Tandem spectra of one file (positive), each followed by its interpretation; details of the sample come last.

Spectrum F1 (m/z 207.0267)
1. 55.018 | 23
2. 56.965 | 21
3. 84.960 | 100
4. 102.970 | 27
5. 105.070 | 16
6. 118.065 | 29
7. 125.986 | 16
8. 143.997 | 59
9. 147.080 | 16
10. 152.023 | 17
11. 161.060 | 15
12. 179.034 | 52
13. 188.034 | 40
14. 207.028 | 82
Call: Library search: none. No confident formula. By mass alone: 55.018 C3H3O+. tR 141 s.

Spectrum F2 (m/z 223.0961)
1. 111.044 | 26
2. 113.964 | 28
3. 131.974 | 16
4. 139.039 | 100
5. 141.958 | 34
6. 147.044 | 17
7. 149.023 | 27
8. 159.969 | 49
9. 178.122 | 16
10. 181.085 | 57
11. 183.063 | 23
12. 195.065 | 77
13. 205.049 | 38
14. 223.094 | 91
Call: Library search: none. No confident formula. Losses from the precursor: C2H4 to 195.065, C2H2O to 181.085. By mass alone: 139.039 C7H7O3+, 111.044 C6H7O2+. tR 144 s.

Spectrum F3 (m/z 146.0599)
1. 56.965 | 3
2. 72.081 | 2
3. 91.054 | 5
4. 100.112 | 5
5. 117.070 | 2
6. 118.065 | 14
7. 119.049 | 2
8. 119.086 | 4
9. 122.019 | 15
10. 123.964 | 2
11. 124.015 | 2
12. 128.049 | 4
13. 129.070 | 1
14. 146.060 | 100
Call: Best ion formula, uncertain: C9H8NO+. tR 144 s.

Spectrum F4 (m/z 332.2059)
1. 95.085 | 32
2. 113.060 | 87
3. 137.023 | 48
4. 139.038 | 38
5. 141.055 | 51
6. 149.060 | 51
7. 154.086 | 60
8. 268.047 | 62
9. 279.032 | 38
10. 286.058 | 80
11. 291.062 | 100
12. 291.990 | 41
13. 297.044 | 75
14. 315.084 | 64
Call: Best ion formula, uncertain: C16H30NO6+. This scan alone may not settle the call. tR 145 s.

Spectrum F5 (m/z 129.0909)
1. 55.054 | 60 [C4H7+ loss of C3H6O2]
2. 69.070 | 58 [C5H9+ loss of C2H4O2]
3. 83.049 | 8 [C5H7O+ loss of C2H6O]
4. 83.085 | 100 [C6H11+ loss of CH2O2]
5. 84.044 | 23
6. 84.081 | 6
7. 84.089 | 6
8. 86.096 | 8
9. 87.080 | 9 [C5H11O+ loss of C2H2O]
10. 97.007 | 32
11. 111.044 | 7
12. 111.080 | 14 [C7H11O+ loss of H2O]
13. 120.023 | 10
14. 129.091 | 15 [precursor]
Call: Likely formula C7H12O2 ([M+H]+, ion C7H13O2+). tR 145 s.

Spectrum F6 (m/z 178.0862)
1. 58.065 | 4 [C3H8N+]
2. 91.054 | 3 [C7H7+ loss of C3H5NO2]
3. 95.049 | 4 [C6H7O+ loss of C4H5NO]
4. 105.070 | 4 [C8H9+ loss of C2H3NO2]
5. 113.059 | 4 [C6H9O2+ loss of C4H3N]
6. 119.049 | 11 [C8H7O+ loss of C2H5NO]
7. 125.060 | 6 [C7H9O2+ loss of C3H3N]
8. 133.065 | 6 [C9H9O+ loss of CH3NO]
9. 136.076 | 3 [C8H10NO+ loss of C2H2O]
10. 143.070 | 11
11. 160.039 | 2
12. 160.075 | 3 [C10H10NO+ loss of H2O]
13. 161.059 | 9 [C10H9O2+ loss of NH3]
14. 178.086 | 100 [precursor]
Call: The ion is C10H12NO2+. tR 147 s.

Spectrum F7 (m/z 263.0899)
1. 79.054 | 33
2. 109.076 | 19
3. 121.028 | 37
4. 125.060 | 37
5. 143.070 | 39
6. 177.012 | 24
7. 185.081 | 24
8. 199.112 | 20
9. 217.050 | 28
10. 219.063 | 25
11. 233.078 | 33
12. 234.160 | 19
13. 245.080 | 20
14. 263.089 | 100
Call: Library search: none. No confident formula. Losses from the precursor: H2O to 245.080, CH2O to 233.078. By mass alone: 143.070 C7H11O3+, 125.060 C7H9O2+, 109.076 C6H9N2+, 79.054 C6H7+. tR 147 s.

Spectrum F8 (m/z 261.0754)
1. 121.065 | 7 [C8H9O+]
2. 151.072 | 5
3. 177.091 | 21 [C11H13O2+ loss of C3O3]
4. 202.049 | 7
5. 205.086 | 20 [C12H13O3+ loss of C2O2]
6. 215.034 | 6 [C12H7O4+ loss of C2H6O]
7. 215.069 | 6 [C13H11O3+ loss of CH2O2]
8. 217.085 | 9 [C13H13O3+ loss of CO2]
9. 219.062 | 6
10. 233.080 | 5 [C13H13O4+ loss of CO]
11. 242.090 | 9
12. 243.028 | 32
13. 243.066 | 5 [C14H11O4+ loss of H2O]
14. 261.075 | 100 [precursor]
Call: The ion is C14H13O5+. tR 148 s.

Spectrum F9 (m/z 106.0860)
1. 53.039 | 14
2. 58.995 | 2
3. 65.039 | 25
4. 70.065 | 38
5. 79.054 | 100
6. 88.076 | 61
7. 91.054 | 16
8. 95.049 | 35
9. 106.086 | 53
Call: The ion is C4H12NO2+. tR 149 s.

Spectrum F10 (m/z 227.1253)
1. 58.065 | 6
2. 88.112 | 10
3. 116.107 | 6
4. 123.117 | 5 [C9H15+]
5. 139.039 | 13
6. 151.072 | 17 [C7H12NaO2+ loss of C3H8O2]
7. 163.073 | 7
8. 163.940 | 7
9. 165.088 | 100 [C8H14NaO2+ loss of C2H6O2]
10. 181.951 | 7
11. 186.956 | 5
12. 195.028 | 5
13. 195.099 | 28 [C9H16NaO3+ loss of CH4O]
14. 227.124 | 6 [precursor]
Call: Best ion formula, uncertain: C10H20NaO4+. This spectrum alone may not be enough to confirm it. tR 149 s.

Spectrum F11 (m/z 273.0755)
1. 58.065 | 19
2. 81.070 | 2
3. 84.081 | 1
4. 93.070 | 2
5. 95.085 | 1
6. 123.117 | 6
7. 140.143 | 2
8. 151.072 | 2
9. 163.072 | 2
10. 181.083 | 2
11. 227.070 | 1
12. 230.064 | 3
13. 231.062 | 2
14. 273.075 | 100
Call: Best ion formula, uncertain: C15H13O5+. tR 149 s.

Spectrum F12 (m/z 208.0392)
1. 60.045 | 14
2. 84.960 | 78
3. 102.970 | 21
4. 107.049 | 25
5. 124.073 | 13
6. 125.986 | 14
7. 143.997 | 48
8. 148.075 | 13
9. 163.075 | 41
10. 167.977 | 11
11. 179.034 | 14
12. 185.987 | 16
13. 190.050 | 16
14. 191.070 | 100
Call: Reads as calcium adduct ion (CaC7H10N3O2+). This scan alone may not settle the call. tR 150 s.

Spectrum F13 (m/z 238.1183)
1. 125.023 | 4
2. 125.060 | 3
3. 139.039 | 7 [C7H7O3+ loss of C4H9N3]
4. 142.050 | 3
5. 153.091 | 9 [C9H13O2+ loss of C2H3N3O]
6. 163.073 | 3
7. 180.101 | 3
8. 181.085 | 5 [C10H13O3+ loss of CH3N3]
9. 196.096 | 3
10. 198.112 | 100 [C10H16NO3+ loss of CN2]
11. 220.084 | 3
12. 220.108 | 57 [C11H14N3O2+ loss of H2O]
13. 221.111 | 3
14. 238.118 | 33 [precursor]
Call: Best ion formula, uncertain: C11H16N3O3+. This scan alone may not settle the call. tR 150 s.

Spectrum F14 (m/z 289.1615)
1. 113.059 | 5 [C6H9O2+]
2. 151.072 | 32
3. 163.072 | 100
4. 165.088 | 59
5. 177.088 | 12 [C7H9N6+]
6. 181.083 | 15
7. 195.099 | 83 [C7H11N6O+ loss of C3H10O3]
8. 207.099 | 6 [C8H11N6O+ loss of C2H10O3]
9. 215.034 | 6
10. 225.109 | 35 [C8H13N6O2+ loss of C2H8O2]
11. 227.124 | 8 [C8H15N6O2+ loss of C2H6O2]
12. 239.125 | 16 [C9H15N6O2+ loss of CH6O2]
13. 257.135 | 12 [C9H17N6O3+ loss of CH4O]
14. 261.039 | 9
Call: Best ion formula, uncertain: C10H21N6O4+. Class: Organooxygen compounds. tR 151 s.

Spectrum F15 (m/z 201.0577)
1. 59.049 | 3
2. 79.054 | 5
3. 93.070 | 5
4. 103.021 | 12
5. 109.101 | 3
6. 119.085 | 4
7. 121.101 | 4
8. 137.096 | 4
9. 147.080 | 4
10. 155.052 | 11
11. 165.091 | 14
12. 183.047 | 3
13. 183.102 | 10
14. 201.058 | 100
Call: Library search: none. No confident formula. Losses from the precursor: H2O to 183.047, CH2O2 to 155.052, SO3 to 121.101. By mass alone: 137.096 C9H13O+, 121.101 C9H13+, 119.085 C9H11+, 109.101 C8H13+, 93.070 C7H9+, 79.054 C6H7+, 59.049 C3H7O+. tR 151 s.

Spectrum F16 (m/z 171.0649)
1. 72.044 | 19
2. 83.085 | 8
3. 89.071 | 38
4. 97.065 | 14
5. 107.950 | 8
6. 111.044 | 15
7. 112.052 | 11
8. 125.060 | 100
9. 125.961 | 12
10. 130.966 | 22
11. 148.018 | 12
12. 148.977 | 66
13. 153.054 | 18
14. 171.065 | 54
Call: Likely formula C8H10O4 ([M+H]+, ion C8H11O4+). tR 152 s.

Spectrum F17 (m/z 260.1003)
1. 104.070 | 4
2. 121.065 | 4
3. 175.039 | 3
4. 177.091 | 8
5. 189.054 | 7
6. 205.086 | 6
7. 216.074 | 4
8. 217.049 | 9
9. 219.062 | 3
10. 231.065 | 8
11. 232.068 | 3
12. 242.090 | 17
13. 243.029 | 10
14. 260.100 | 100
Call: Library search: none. No confident formula. Losses from the precursor: H2O to 242.090. By mass alone: 121.065 C8H9O+, 104.070 C4H10NO2+. tR 152 s.

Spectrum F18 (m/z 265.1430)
1. 119.085 | 33 [C9H11+]
2. 125.005 | 38
3. 135.080 | 51 [C9H11O+]
4. 161.096 | 36 [C11H13O+]
5. 165.091 | 30 [C10H13O2+]
6. 175.075 | 67 [C11H11O2+ loss of C4H10O2]
7. 175.111 | 33 [C12H15O+ loss of C3H6O3]
8. 187.112 | 42 [C13H15O+ loss of C2H6O3]
9. 201.127 | 37 [C14H17O+ loss of CH2O2 + H2O]
10. 202.073 | 46
11. 203.106 | 56 [C13H15O2+ loss of C2H6O2]
12. 219.065 | 68
13. 247.132 | 52 [C15H19O3+ loss of H2O]
14. 265.143 | 100 [precursor]
Call: Likely formula C15H20O4 ([M+H]+, ion C15H21O4+). tR 153 s.

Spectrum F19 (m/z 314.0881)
1. 102.091 | 8
2. 106.040 | 7 [C5H4N3+]
3. 108.056 | 15 [C5H6N3+]
4. 120.044 | 41 [C7H6NO+]
5. 123.117 | 6
6. 177.040 | 19 [C7H5N4O2+]
7. 193.138 | 6
8. 195.051 | 79 [C7H7N4O3+]
9. 222.076 | 24
10. 250.107 | 61
11. 270.098 | 31 [C13H12N5O2+ loss of CO2]
12. 296.077 | 100 [C14H10N5O3+ loss of H2O]
13. 297.079 | 8
14. 314.089 | 9 [precursor]
Call: Tentatively 4-[(2,4-dioxo-1H-pteridin-6-yl)methylamino]benzoic acid, O=C(O)c1ccc(NCc2cnc3[nH]c(=O)[nH]c(=O)c3n2)cc1 (C14H11N5O4, [M+H]+). Class: Pteridines and derivatives. tR 153 s.
Chance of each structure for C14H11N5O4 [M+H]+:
4-[(2,4-dioxo-1H-pteridin-6-yl)methylamino]benzoic acid, O=C(O)c1ccc(NCc2cnc3[nH]c(=O)[nH]c(=O)c3n2)cc1, p=0.64
none of these, p=0.36

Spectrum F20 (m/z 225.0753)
1. 124.039 | 9
2. 141.054 | 8 [C7H9O3+ loss of C4H4O2]
3. 159.969 | 5
4. 163.072 | 36
5. 165.089 | 5
6. 165.102 | 5
7. 179.069 | 4 [C10H11O3+ loss of CH2O2]
8. 180.101 | 4
9. 183.064 | 45 [C9H11O4+ loss of C2H2O]
10. 184.096 | 18
11. 193.049 | 6 [C10H9O4+ loss of CH4O]
12. 207.065 | 56 [C11H11O4+ loss of H2O]
13. 207.115 | 6
14. 225.075 | 100 [precursor]
Call: Likely formula C11H12O5 ([M+H]+, ion C11H13O5+). tR 155 s.

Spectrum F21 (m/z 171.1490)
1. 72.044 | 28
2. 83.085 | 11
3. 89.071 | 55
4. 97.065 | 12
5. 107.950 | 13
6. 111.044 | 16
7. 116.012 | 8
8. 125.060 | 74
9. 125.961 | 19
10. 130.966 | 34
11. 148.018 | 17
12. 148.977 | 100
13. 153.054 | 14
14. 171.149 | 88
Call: Best ion formula, uncertain: C9H19N2O+. Much of the strong signal is not assigned to this ion. tR 157 s.

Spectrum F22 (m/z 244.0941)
1. 56.965 | 4
2. 86.096 | 5 [C5H12N+]
3. 93.070 | 4 [C7H9+]
4. 102.091 | 4 [C5H12NO+]
5. 121.028 | 9 [C7H5O2+]
6. 121.064 | 4 [C8H9O+]
7. 149.060 | 7 [C9H9O2+ loss of C3H6NNaO]
8. 151.072 | 28 [C7H12NaO2+ loss of C5H3NO]
9. 163.072 | 9 [C8H12NaO2+ loss of C4H3NO]
10. 165.089 | 7
11. 181.083 | 11
12. 195.090 | 4
13. 227.065 | 7
14. 244.094 | 100 [precursor]
Call: Best ion formula, uncertain: C12H15NNaO3+. tR 158 s.

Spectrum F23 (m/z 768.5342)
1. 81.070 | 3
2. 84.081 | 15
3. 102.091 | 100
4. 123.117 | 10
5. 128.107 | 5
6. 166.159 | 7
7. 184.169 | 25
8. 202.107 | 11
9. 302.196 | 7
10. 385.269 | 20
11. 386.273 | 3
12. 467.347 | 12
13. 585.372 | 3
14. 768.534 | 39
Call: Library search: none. No confident formula. By mass alone: 166.159 C11H20N+, 128.107 C7H14NO+, 123.117 C9H15+, 102.091 C5H12NO+, 84.081 C5H10N+. tR 159 s.

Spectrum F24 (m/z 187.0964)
1. 57.070 | 74 [C4H9+]
2. 81.070 | 100 [C6H9+]
3. 82.073 | 8
4. 85.028 | 32 [C4H5O2+]
5. 85.065 | 12 [C5H9O+]
6. 86.096 | 8
7. 102.055 | 55
8. 102.091 | 60
9. 109.065 | 31 [C7H9O+ loss of C2H6O3]
10. 123.080 | 7 [C8H11O+ loss of CH2O2 + H2O]
11. 127.075 | 24 [C7H11O2+ loss of C2H4O2]
12. 128.107 | 19
13. 146.117 | 14
14. 187.096 | 20 [precursor]
Call: Likely formula C9H14O4 ([M+H]+, ion C9H15O4+). tR 160 s.

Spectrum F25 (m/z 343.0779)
1. 123.044 | 3 [C7H7O2+]
2. 157.049 | 3 [C7H9O4+]
3. 169.049 | 2 [C8H9O4+]
4. 213.067 | 4
5. 221.080 | 3 [C12H13O4+]
6. 231.065 | 5 [C13H11O4+]
7. 249.075 | 21 [C13H13O5+ loss of C3H3NaO2]
8. 250.078 | 4
9. 259.060 | 3 [C14H11O5+ loss of C2H5NaO2]
10. 277.070 | 8 [C14H13O6+ loss of C2H3NaO]
11. 313.067 | 6 [C15H14NaO6+ loss of CH2O]
12. 315.083 | 5 [C15H16NaO6+ loss of CO]
13. 325.120 | 3
14. 343.078 | 100 [precursor]
Call: Best ion formula, uncertain: C16H16NaO7+. tR 162 s.

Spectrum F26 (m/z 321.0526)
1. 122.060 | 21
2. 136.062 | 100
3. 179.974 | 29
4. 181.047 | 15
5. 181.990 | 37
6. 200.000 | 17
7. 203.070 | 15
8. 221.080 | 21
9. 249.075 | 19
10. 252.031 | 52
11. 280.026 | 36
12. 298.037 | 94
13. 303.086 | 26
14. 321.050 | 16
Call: Reads as iron adduct ion (FeC13H17N2O4+). tR 163 s.

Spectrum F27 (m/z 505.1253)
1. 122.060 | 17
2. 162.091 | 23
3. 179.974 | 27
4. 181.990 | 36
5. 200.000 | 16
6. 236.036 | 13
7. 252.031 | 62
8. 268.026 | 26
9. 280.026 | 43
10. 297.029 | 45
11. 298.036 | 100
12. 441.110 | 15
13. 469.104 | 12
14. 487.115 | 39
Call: Reads as iron adduct ion (FeC16H35NO11S+). tR 164 s.

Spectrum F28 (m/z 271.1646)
1. 81.070 | 13 [C6H9+]
2. 101.060 | 7 [C5H9O2+]
3. 102.091 | 17 [C5H12NO+]
4. 108.044 | 11 [C6H6NO+]
5. 114.091 | 7 [C6H12NO+]
6. 123.117 | 20 [C9H15+]
7. 146.118 | 7 [C7H16NO2+]
8. 165.088 | 30
9. 180.102 | 61 [C10H14NO2+ loss of C3H9NO2]
10. 195.099 | 11
11. 202.107 | 10 [C9H16NO4+ loss of C4H7N]
12. 208.096 | 100 [C11H14NO3+ loss of C2H9NO]
13. 209.100 | 6
14. 226.106 | 6
Call: Likely formula C13H19NO4 ([M+NH4]+, ion C13H23N2O4+). tR 165 s.

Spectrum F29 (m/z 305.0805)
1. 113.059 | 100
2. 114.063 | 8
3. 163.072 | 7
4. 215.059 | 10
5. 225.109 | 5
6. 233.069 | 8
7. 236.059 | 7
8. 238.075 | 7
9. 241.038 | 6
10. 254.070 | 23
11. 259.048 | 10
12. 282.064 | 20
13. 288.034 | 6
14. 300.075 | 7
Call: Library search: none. No confident formula. By mass alone: 113.059 C6H9O2+. tR 166 s.

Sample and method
Species named by the depositors: Alternaria
Acquired on: Q Exactive
This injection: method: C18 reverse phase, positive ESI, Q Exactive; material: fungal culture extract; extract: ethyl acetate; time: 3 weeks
Data set: Chemical and Genetic Fungal Diversity
